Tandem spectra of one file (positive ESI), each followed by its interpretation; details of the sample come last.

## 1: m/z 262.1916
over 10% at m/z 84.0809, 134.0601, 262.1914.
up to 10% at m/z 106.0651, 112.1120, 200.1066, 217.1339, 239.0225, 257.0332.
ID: C15H24N3O+; most likely C15H23N3O as [M+H]+. No structure assigned. Class: Benzene and substituted derivatives. Estimated probability 0.78. Eluted at 2.6 min.
Structure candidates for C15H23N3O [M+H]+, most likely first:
- Cc1cccc(C(=O)NCC2(N(C)C)CCC2)c1N 0.11
- Cc1ccc(N)c(C(=O)NCC2(N(C)C)CCC2)c1 0.05
- Cc1ccc(C(=O)NCC2(N(C)C)CCC2)c(N)c1 0.04
- not listed 0.80
Peaks:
- 262.1914 = C15H24N3O+ (precursor)
- 217.1339 = C13H17N2O+ (loss of C2H7N)
- 134.0601 = C8H8NO+
- 112.1120 = C7H14N+
- 84.0809 = C5H10N+

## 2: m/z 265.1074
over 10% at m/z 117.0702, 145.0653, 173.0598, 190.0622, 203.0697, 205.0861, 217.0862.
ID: [M+H-H2O]+ of C14H18O6; a weak lead is COc1cc(C2OCC3C(O)OCC23)cc(OC)c1O or something close to it. Estimated probability 0.50. Eluted at 3.2 min.
Structure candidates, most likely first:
- COc1cc(C2OCC3C(O)OCC23)cc(OC)c1O as [M+H-H2O]+ 0.41
- COC(=O)C=CC=Cc1cc(OC)c(O)c(OC)c1 as [M+H]+ 0.06
- not listed 0.53
Peaks:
- 217.0862 = C13H13O3+ (loss of CH4O2)
- 205.0861 = C12H13O3+ (loss of C2H4O2)
- 203.0697 = C12H11O3+ (loss of C2H6O2)
- 190.0622 = C11H10O3+•
- 173.0598 = C11H9O2+ (loss of C3H8O3)
- 145.0653 = C10H9O+
- 117.0702 = C9H9+

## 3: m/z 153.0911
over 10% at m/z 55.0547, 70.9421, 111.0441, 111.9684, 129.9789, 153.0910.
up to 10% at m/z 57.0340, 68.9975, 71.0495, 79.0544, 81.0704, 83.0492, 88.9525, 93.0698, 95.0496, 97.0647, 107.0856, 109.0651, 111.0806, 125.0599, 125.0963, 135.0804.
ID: C9H13O2+; most likely C9H12O2 as [M+H]+. No structure assigned. Estimated probability 0.78. Eluted at 3.4 min.
Structure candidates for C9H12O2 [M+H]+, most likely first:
- 2-Isopropyl-1,4-benzenediol, CC(C)c1cc(O)ccc1O 0.09
- 4-butylcyclopent-4-ene-1,3-dione, CCCCC1=CC(=O)CC1=O 0.07
- 3-butylidene-5-methylfuran-2-one, CCCC=C1C=C(C)OC1=O 0.05
- not listed 0.79
Peaks:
- 153.0910 = C9H13O2+ (precursor)
- 125.0963 = C8H13O+ (loss of CO)
- 111.0806 = C7H11O+ (loss of C2H2O)
- 111.0441 = C6H7O2+ (loss of C3H6)
- 107.0856 = C8H11+ (loss of CH2O2)
- 93.0698 = C7H9+ (loss of C2H4O2)
- 83.0492 = C5H7O+ (loss of C4H6O)
- 79.0544 = C6H7+ (loss of C3H6O2)
- 68.9975 = C3HO2+ (loss of C6H12)
- 57.0340 = C3H5O+ (loss of C6H8O)
- 55.0547 = C4H7+ (loss of C5H6O2)

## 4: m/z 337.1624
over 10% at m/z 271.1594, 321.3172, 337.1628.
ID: Ion formula probably C16H26NaO6+. Another ion of the same compound would help confirm this. Eluted at 3.9 min.

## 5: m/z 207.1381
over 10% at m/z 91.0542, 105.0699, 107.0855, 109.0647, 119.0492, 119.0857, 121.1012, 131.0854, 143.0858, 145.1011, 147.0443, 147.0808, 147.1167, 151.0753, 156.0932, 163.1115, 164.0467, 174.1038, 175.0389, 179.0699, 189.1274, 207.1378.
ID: C13H19O2+; most likely C13H18O2 as [M+H]+. No structure assigned. This scan alone may not settle the call. Estimated probability 0.72. Eluted at 4.2 min.
Structure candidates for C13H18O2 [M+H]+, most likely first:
- CC1=CCC2(O1)C(C)=CC(=O)CC2(C)C 0.04
- 4-Oxo-b-ionone, CC(=O)C=CC1=C(C)C(=O)CCC1(C)C 0.04
- 3,5,5-trimethyl-4-[(E)-3-oxobut-1-enyl]cyclohex-2-en-1-one, CC(=O)C=CC1C(C)=CC(=O)CC1(C)C 0.04
- C=C1C=CCC(C)(C)C1(O)C=CC(C)=O 0.03
- not listed 0.85
Peaks:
- 207.1378 = C13H19O2+ (precursor)
- 189.1274 = C13H17O+ (loss of H2O)
- 174.1038 = C12H14O+•
- 163.1115 = C11H15O+ (loss of C2H4O)
- 156.0932 = C12H12+•
- 151.0753 = C9H11O2+ (loss of C4H8)
- 147.1167 = C11H15+ (loss of C2H4O2)
- 147.0808 = C10H11O+ (loss of C3H8O)
- 145.1011 = C11H13+ (loss of C2H6O2)
- 143.0858 = C11H11+ (loss of C2H8O2)
- 131.0854 = C10H11+ (loss of C3H8O2)
- 121.1012 = C9H13+ (loss of C4H6O2)
- 119.0857 = C9H11+ (loss of C4H8O2)
- 119.0492 = C8H7O+ (loss of C5H12O)
- 109.0647 = C7H9O+ (loss of C6H10O)
- 107.0855 = C8H11+
- 105.0699 = C8H9+
- 91.0542 = C7H7+

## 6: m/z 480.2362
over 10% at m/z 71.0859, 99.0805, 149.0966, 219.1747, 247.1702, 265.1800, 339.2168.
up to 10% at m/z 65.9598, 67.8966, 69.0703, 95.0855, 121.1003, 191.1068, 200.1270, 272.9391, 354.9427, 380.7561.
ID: Ion formula probably C23H39KNO7+. Another ion of the same compound would help confirm this. Estimated probability 0.62. Eluted at 4.3 min.
Peaks:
- 339.2168 = C19H31O5+
- 265.1800 = C16H25O3+
- 247.1702 = C16H23O2+
- 219.1747 = C15H23O+
- 191.1068 = C12H15O2+
- 149.0966 = C10H13O+
- 121.1003 = C9H13+
- 99.0805 = C6H11O+
- 95.0855 = C7H11+
- 71.0859 = C5H11+
- 69.0703 = C5H9+

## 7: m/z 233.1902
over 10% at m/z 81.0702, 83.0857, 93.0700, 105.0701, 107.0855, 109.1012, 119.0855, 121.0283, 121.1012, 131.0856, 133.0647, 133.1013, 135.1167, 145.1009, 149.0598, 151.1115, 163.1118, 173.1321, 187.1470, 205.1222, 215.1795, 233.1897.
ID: Composition C16H25O+; not identified further. Estimated probability 1.00. Eluted at 4.6 min.
Peaks:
- 233.1897 = C16H25O+ (precursor)
- 215.1795 = C16H23+ (loss of H2O)
- 173.1321 = C13H17+ (loss of C3H8O)
- 163.1118 = C11H15O+ (loss of C5H10)
- 151.1115 = C10H15O+ (loss of C6H10)
- 145.1009 = C11H13+ (loss of C5H12O)
- 135.1167 = C10H15+ (loss of C6H10O)
- 133.1013 = C10H13+
- 133.0647 = C9H9O+
- 131.0856 = C10H11+
- 121.1012 = C9H13+
- 119.0855 = C9H11+
- 109.1012 = C8H13+
- 107.0855 = C8H11+
- 105.0701 = C8H9+
- 93.0700 = C7H9+
- 83.0857 = C6H11+
- 81.0702 = C6H9+

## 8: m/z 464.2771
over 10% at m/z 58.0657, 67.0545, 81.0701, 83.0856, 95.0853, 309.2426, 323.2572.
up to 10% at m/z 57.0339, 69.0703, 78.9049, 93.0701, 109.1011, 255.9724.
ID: Neutral losses: C2H8NO4P to 323.2572. Small ions: 109.1011 C8H13+, 95.0853 C7H11+, 93.0701 C7H9+, 83.0856 C6H11+, 81.0701 C6H9+, 69.0703 C5H9+, 67.0545 C5H7+, 57.0339 C3H5O+. Eluted at 4.7 min.

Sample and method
Source given for the study: environmental samples
Mass spectrometer: Q Exactive
Study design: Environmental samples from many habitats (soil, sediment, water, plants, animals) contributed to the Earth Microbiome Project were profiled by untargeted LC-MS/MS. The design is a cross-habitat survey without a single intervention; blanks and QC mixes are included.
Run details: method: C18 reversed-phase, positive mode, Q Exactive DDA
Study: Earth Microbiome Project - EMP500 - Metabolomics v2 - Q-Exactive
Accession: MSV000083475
